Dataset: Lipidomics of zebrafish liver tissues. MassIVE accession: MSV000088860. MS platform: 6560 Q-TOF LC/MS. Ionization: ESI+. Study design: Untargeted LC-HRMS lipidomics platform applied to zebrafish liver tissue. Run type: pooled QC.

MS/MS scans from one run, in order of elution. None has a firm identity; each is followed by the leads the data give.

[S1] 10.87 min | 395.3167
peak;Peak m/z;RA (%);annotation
1;69.0687;2;
2;71.0838;4;
3;85.1015;13;C6H13+
4;89.0598;100;
5;151.0982;6;
6;239.1491;57;
7;321.2003;15;
8;379.3031;28;
-> [M+Na]+ of C22H44O4; probably 2-(2-hydroxyethoxy)ethyl octadecanoate, CCCCCCCCCCCCCCCCCC(=O)OCCOCCO or a near isomer. (p = 0.70).
Chance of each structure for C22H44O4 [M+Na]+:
0.70 2-(2-hydroxyethoxy)ethyl octadecanoate, CCCCCCCCCCCCCCCCCC(=O)OCCOCCO
0.30 none of these

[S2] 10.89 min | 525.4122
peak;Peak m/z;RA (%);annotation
1;87.0435;20;C4H7O2+
2;89.0586;48;C4H9O2+
3;125.0586;35;C7H9O2+
4;133.0873;100;
5;175.1151;16;
6;327.2015;16;C14H31O8+
-> Tentative composition C26H57N2O8+. This ion alone may not settle the call. (p = 0.51)

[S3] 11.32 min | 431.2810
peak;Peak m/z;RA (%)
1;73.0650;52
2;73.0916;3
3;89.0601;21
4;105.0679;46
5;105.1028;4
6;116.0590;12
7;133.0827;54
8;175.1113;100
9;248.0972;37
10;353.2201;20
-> Fragments with one fitting formula: 89.0601 C4H9O2+, 73.0650 C4H9O+. Possible markers: 89.0601 (polyethylene glycol unit). Formula: undetermined. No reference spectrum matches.

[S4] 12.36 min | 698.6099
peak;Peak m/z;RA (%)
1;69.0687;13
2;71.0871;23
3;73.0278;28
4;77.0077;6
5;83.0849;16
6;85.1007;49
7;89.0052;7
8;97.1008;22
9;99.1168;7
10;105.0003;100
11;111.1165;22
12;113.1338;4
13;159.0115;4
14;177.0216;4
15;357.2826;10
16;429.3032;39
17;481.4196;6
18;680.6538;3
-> Fragments with one fitting formula: 111.1165 C8H15+, 99.1168 C7H15+, 97.1008 C7H13+, 85.1007 C6H13+, 83.0849 C6H11+, 73.0278 C3H5O2+, 69.0687 C5H9+. Formula: undetermined. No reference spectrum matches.

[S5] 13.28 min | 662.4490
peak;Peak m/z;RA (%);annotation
1;89.0584;9;
2;90.0625;12;
3;101.0592;13;C5H9O2+
4;130.0842;11;
5;150.0604;7;
6;383.1295;4;
7;439.2060;4;
8;440.8522;3;
9;495.2632;85;
10;523.9045;6;
11;551.3301;89;
12;607.3895;100;
13;645.4775;6;
-> Tentative composition C34H64NO11+. The call may need more than this one scan. (p = 0.69)

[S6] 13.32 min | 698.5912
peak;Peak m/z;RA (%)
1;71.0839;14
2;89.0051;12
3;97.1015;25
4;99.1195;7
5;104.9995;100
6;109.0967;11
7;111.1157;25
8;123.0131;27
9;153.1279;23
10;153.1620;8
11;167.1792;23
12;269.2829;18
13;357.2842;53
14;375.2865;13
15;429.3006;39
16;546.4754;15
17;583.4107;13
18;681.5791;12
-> Fragments with one fitting formula: 167.1792 C12H23+, 153.1279 C10H17O+, 111.1157 C8H15+, 97.1015 C7H13+. Formula: undetermined. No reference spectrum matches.

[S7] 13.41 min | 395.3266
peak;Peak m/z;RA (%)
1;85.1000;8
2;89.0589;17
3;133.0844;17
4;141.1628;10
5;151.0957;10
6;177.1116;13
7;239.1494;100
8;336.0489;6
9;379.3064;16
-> Fragments with one fitting formula: 141.1628 C10H21+, 89.0589 C4H9O2+, 85.1000 C6H13+. Possible markers: 89.0589 (polyethylene glycol unit). Formula: undetermined. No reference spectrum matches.

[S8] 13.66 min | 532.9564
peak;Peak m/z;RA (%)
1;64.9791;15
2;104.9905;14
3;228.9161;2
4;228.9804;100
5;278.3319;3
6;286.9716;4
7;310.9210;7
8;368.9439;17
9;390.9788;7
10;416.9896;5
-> Reads as inorganic or metal-containing ion. (p = 0.80)
